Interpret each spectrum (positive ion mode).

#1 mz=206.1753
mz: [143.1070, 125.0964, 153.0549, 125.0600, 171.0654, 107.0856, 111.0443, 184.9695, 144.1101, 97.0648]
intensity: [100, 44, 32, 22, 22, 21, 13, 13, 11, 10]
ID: Likely formula C10H20O3 ([M+NH4]+, ion C10H24NO3+). RT 0.9 min.
Peaks:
  143.1070 C8H15O2+ (C2H9NO lost)
  125.0964 C8H13O+ (C2H11NO2 lost)
  107.0856 C8H11+ (C2H13NO3 lost)
  97.0648 C6H9O+

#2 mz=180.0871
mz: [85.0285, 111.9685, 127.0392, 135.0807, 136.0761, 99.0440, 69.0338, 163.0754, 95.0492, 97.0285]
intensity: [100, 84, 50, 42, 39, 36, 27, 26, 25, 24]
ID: Likely formula C6H10O5 ([M+NH4]+, ion C6H14NO5+). RT 0.9 min.

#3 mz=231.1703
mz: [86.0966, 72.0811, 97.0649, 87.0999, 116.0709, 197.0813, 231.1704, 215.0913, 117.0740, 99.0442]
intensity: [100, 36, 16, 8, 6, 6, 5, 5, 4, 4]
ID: [M+H]+ of C11H22N2O3; a weak lead is ValylIsoleucine, CCC(C)C(NC(=O)C(N)C(C)C)C(=O)O or something close to it. RT 0.9 min.
Peaks:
  231.1704 C11H23N2O3+ (precursor)
  116.0709 C5H10NO2+
  97.0649 C6H9O+
  86.0966 C5H12N+
  72.0811 C4H10N+

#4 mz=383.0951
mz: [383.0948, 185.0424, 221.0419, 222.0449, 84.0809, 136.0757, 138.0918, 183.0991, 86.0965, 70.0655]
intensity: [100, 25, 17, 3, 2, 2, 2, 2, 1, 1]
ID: Likely formula C15H20O10 ([M+Na]+, ion C15H20NaO10+). A better scan would help confirm this. RT 1.0 min.
Structure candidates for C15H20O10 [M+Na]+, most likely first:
  Benzoic acid + 1O, 2MeO, O-Hex, COc1cc(C(=O)OC2OC(CO)C(O)C(O)C2O)cc(OC)c1O: 0.08
  COc1cc(C(=O)OC2OC(CO)C(O)C(O)C2O)cc(O)c1OC: 0.05
  Glucosyringic acid, COc1cc(C(=O)O)cc(OC)c1OC1OC(CO)C(O)C(O)C1O: 0.04
  not listed: 0.83
Peaks:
  383.0948 C15H20NaO10+ (precursor)
  221.0419 C9H10NaO5+
  185.0424 C6H10NaO5+
  183.0991 C8H16NaO3+

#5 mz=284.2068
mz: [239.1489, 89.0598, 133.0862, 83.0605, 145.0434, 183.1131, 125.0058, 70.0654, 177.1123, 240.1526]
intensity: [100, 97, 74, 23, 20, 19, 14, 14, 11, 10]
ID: Likely formula C12H26O6 ([M+NH4]+, ion C12H30NO6+). Class: Organooxygen compounds. A better scan would help confirm this. RT 1.0 min.
Structure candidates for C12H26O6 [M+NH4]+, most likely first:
  3,6,9,12,15-Pentaoxaheptadecan-1-ol, CCOCCOCCOCCOCCOCCO: 0.49
  not listed: 0.51
Peaks:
  239.1489 C10H23O6+ (C2H7N lost)
  133.0862 C6H13O3+
  89.0598 C4H9O2+

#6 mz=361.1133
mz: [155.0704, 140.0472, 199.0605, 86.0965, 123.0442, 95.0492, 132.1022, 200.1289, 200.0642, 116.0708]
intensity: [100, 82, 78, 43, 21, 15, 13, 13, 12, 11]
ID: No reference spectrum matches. Formula: undetermined. Neutral losses: C6H10O5 to 199.0605. Fragments with one fitting formula: 155.0704 C8H11O3+, 132.1022 C6H14NO2+, 123.0442 C7H7O2+, 116.0708 C5H10NO2+, 95.0492 C6H7O+, 86.0965 C5H12N+. RT 1.0 min.

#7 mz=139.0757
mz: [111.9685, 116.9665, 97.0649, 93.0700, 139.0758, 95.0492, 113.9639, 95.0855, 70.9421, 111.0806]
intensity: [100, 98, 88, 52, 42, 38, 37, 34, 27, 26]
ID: Best ion formula, uncertain: C8H11O2+. Another ion of the same compound would help confirm this. RT 1.0 min.
Peaks:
  139.0758 C8H11O2+ (precursor)
  111.0806 C7H11O+ (CO lost)
  97.0649 C6H9O+ (C2H2O lost)
  95.0855 C7H11+ (CO2 lost)
  95.0492 C6H7O+ (C2H4O lost)
  93.0700 C7H9+ (CH2O2 lost)

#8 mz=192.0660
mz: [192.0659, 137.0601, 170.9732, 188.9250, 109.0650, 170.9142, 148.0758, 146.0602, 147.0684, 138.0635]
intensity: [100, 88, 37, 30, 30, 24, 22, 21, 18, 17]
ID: Likely formula C10H9NO3 ([M+H]+, ion C10H10NO3+). RT 1.0 min.
Peaks:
  192.0659 C10H10NO3+ (precursor)
  148.0758 C9H10NO+ (CO2 lost)
  147.0684 C9H9NO+•
  146.0602 C9H8NO+ (CH2O2 lost)
  137.0601 C8H9O2+ (C2HNO lost)
  109.0650 C7H9O+ (C3HNO2 lost)

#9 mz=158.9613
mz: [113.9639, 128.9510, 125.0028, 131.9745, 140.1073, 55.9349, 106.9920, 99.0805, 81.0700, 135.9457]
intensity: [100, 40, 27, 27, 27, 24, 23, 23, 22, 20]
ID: Reads as inorganic or metal-containing ion. RT 1.0 min.

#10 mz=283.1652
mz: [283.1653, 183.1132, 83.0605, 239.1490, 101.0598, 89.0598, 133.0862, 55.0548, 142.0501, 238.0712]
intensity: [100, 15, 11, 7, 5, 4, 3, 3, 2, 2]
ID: Best ion formula, uncertain: C14H23N2O4+. Another ion of the same compound would help confirm this. RT 1.0 min.
Peaks:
  283.1653 C14H23N2O4+ (precursor)
  183.1132 C9H15N2O2+
  142.0501 C6H8NO3+
  101.0598 C5H9O2+
  83.0605 C4H7N2+
  55.0548 C4H7+

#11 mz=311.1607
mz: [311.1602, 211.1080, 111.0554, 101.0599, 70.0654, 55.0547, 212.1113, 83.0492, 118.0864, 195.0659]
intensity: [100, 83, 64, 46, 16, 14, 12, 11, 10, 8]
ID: Best ion formula, uncertain: C15H23N2O5+. A better scan would help confirm this. RT 1.0 min.
Peaks:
  311.1602 C15H23N2O5+ (precursor)
  211.1080 C10H15N2O3+
  195.0659 C10H11O4+
  118.0864 C5H12NO2+
  111.0554 C5H7N2O+
  101.0599 C5H9O2+
  83.0492 C5H7O+
  70.0654 C4H8N+
  55.0547 C4H7+

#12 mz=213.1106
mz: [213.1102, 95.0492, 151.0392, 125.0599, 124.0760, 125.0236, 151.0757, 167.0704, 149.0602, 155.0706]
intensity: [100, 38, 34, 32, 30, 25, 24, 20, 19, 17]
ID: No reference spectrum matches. Formula: undetermined. Fragments with one fitting formula: 155.0706 C8H11O3+, 151.0757 C9H11O2+, 125.0599 C7H9O2+, 125.0236 C6H5O3+, 95.0492 C6H7O+. RT 1.1 min.

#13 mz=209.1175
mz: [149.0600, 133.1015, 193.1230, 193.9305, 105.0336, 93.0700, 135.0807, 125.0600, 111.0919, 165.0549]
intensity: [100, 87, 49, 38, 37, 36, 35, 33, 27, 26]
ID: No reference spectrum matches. Formula: undetermined. Fragments with one fitting formula: 135.0807 C9H11O+, 133.1015 C10H13+, 125.0600 C7H9O2+, 93.0700 C7H9+. RT 1.1 min.

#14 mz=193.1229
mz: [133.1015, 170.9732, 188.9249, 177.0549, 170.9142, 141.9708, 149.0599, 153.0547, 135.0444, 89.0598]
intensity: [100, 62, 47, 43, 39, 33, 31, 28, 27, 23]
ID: Likely formula C12H16O2 ([M+H]+, ion C12H17O2+). RT 1.1 min.

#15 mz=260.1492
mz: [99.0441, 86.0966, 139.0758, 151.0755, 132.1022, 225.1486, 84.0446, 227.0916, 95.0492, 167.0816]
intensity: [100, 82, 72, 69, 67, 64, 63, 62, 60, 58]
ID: Best ion formula, uncertain: C12H22NO5+. RT 1.1 min.
Structure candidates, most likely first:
  CC(=O)OCC1OC(OC(C)(C)C)C=CC1=O as [M+NH4]+: 0.10
  methyl 1-acetamido-2,2-diethoxycyclobutane-1-carboxylate, CCOC1(OCC)CCC1(NC(C)=O)C(=O)OC as [M+H]+: 0.03
  not listed: 0.87
Peaks:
  151.0755 C9H11O2+
  139.0758 C8H11O2+
  132.1022 C6H14NO2+
  99.0441 C5H7O2+
  95.0492 C6H7O+
  86.0966 C5H12N+
  84.0446 C4H6NO+

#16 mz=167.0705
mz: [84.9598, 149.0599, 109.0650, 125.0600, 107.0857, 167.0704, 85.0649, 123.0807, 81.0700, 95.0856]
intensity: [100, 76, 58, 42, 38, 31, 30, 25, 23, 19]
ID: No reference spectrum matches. Formula: undetermined. Neutral losses: H2O to 149.0599, C2H2O to 125.0600, CO2 to 123.0807, C3H2O3 to 81.0700. Fragments with one fitting formula: 125.0600 C7H9O2+, 123.0807 C8H11O+, 109.0650 C7H9O+, 107.0857 C8H11+, 95.0856 C7H11+, 85.0649 C5H9O+, 81.0700 C6H9+. RT 1.1 min.

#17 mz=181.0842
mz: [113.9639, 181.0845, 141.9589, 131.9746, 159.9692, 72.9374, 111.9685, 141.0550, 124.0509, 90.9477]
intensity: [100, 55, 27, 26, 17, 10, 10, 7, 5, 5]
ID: Reads as inorganic or metal-containing ion. RT 1.1 min.

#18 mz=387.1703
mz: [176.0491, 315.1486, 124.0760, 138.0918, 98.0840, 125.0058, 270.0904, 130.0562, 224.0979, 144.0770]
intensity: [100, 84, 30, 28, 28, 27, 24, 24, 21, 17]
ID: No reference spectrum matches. Formula: undetermined. Fragments with one fitting formula: 144.0770 C5H10N3O2+, 138.0918 C8H12NO+, 124.0760 C7H10NO+. RT 1.1 min.

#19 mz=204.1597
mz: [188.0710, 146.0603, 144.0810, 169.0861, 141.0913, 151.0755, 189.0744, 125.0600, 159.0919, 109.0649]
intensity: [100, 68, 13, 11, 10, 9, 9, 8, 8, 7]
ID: Ion formula C10H22NO3+; adduct and structure open. A better scan would help confirm this. Much of the strong signal is not assigned to this ion. RT 1.1 min.

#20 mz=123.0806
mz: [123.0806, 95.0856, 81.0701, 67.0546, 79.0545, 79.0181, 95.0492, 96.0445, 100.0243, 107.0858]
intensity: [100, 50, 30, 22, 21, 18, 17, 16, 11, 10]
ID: Likely formula C8H10O ([M+H]+, ion C8H11O+). RT 1.1 min.
Peaks:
  123.0806 C8H11O+ (precursor)
  95.0856 C7H11+ (CO lost)
  95.0492 C6H7O+ (C2H4 lost)
  81.0701 C6H9+ (C2H2O lost)
  79.0545 C6H7+ (C2H4O lost)
  79.0181 C5H3O+ (C3H8 lost)
  67.0546 C5H7+ (C3H4O lost)

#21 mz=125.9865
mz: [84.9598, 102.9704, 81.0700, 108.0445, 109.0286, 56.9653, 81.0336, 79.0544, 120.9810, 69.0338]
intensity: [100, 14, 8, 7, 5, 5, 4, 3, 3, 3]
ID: Likely calcium adduct ion: CaC3H4NO2+. RT 1.1 min.

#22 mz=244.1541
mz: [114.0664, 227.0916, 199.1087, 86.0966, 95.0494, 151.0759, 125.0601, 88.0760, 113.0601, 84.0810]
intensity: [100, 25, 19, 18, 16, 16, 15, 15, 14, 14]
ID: Best ion formula, uncertain: C12H22NO4+. A better scan would help confirm this. RT 1.1 min.

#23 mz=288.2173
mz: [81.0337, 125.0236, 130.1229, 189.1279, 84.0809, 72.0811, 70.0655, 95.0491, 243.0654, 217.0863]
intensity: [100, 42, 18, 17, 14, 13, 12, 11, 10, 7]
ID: Best ion formula, uncertain: C15H30NO4+. RT 1.2 min.
Peaks:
  189.1279 C13H17O+ (C2H13NO3 lost)
  130.1229 C7H16NO+
  125.0236 C6H5O3+
  95.0491 C6H7O+
  84.0809 C5H10N+
  81.0337 C5H5O+
  72.0811 C4H10N+
  70.0655 C4H8N+

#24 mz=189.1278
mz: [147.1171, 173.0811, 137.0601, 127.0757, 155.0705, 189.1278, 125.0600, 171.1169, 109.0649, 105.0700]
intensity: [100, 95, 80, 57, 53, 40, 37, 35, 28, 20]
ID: Best ion formula, uncertain: C13H17O+. Much of the strong signal is not assigned to this ion. RT 1.2 min.

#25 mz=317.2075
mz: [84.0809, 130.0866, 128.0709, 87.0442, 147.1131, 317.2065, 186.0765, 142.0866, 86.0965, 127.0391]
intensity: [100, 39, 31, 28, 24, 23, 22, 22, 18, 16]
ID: Likely formula C15H28N2O5 ([M+H]+, ion C15H29N2O5+). A better scan would help confirm this. RT 1.2 min.
Peaks:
  317.2065 C15H29N2O5+ (precursor)
  186.0765 C8H12NO4+
  147.1131 C6H15N2O2+
  142.0866 C7H12NO2+
  130.0866 C6H12NO2+
  128.0709 C6H10NO2+
  127.0391 C6H7O3+
  87.0442 C4H7O2+
  86.0965 C5H12N+
  84.0809 C5H10N+

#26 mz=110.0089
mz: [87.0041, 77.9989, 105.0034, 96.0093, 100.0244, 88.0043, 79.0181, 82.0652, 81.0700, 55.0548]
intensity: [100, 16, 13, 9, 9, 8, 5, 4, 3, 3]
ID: Likely magnesium adduct ion: MgC3H4NO2+. RT 1.2 min.

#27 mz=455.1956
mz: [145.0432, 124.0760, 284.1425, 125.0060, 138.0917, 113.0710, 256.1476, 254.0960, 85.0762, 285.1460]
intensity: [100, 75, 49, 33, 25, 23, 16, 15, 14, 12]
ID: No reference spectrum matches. Tentative formulas, best first: C20H31N4O6S+ (score 0.12, explains 82%). Fragments with one fitting formula: 138.0917 C8H12NO+, 124.0760 C7H10NO+, 113.0710 C5H9N2O+, 85.0762 C4H9N2+. RT 1.2 min.

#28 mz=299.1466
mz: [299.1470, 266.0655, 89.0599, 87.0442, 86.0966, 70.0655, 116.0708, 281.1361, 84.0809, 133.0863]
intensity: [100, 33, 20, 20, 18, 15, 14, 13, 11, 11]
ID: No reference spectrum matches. Formula: undetermined. Neutral losses: H2O to 281.1361. Fragments with one fitting formula: 133.0863 C6H13O3+, 116.0708 C5H10NO2+, 89.0599 C4H9O2+, 87.0442 C4H7O2+, 86.0966 C5H12N+, 84.0809 C5H10N+, 70.0655 C4H8N+. RT 1.2 min.

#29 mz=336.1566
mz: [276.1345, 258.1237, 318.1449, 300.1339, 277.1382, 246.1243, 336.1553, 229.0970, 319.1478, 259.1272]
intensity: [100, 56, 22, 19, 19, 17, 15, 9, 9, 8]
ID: Likely formula C16H21N3O5 ([M+H]+, ion C16H22N3O5+). A better scan would help confirm this. RT 1.2 min.
Peaks:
  336.1553 C16H22N3O5+ (precursor)
  318.1449 C16H20N3O4+ (H2O lost)
  300.1339 C16H18N3O3+ (2 H2O lost)
  276.1345 C14H18N3O3+ (C2H4O2 lost)
  258.1237 C14H16N3O2+ (C2H6O3 lost)
  246.1243 C13H16N3O2+ (C3H6O3 lost)
  229.0970 C13H13N2O2+

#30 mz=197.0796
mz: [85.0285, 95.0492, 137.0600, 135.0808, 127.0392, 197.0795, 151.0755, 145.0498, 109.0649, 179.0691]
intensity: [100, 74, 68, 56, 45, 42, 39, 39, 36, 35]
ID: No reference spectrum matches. Formula: undetermined. Neutral losses: H2O to 179.0691. Fragments with one fitting formula: 145.0498 C6H9O4+, 137.0600 C8H9O2+, 135.0808 C9H11O+, 127.0392 C6H7O3+, 109.0649 C7H9O+, 95.0492 C6H7O+, 85.0285 C4H5O2+. RT 1.2 min.

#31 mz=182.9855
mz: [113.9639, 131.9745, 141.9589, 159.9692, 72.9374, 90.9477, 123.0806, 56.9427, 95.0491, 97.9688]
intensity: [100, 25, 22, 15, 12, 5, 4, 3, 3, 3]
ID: Reads as inorganic or metal-containing ion. RT 1.3 min.

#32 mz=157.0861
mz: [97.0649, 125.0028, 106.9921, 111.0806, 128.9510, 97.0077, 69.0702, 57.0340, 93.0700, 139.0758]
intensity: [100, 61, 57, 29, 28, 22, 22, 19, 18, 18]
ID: Likely formula C8H12O3 ([M+H]+, ion C8H13O3+). RT 1.3 min.

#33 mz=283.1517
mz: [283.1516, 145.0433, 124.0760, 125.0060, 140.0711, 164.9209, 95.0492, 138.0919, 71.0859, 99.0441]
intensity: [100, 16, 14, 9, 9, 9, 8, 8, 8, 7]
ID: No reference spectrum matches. Formula: undetermined. Fragments with one fitting formula: 138.0919 C8H12NO+, 124.0760 C7H10NO+, 99.0441 C5H7O2+, 71.0859 C5H11+. RT 1.3 min.

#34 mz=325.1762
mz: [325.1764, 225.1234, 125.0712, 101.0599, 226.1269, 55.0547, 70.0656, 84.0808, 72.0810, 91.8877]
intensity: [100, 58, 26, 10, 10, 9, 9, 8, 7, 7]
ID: Best ion formula, uncertain: C16H25N2O5+. A better scan would help confirm this. RT 1.3 min.
Peaks:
  325.1764 C16H25N2O5+ (precursor)
  225.1234 C11H17N2O3+
  125.0712 C6H9N2O+
  101.0599 C5H9O2+
  84.0808 C5H10N+
  72.0810 C4H10N+
  70.0656 C4H8N+
  55.0547 C4H7+
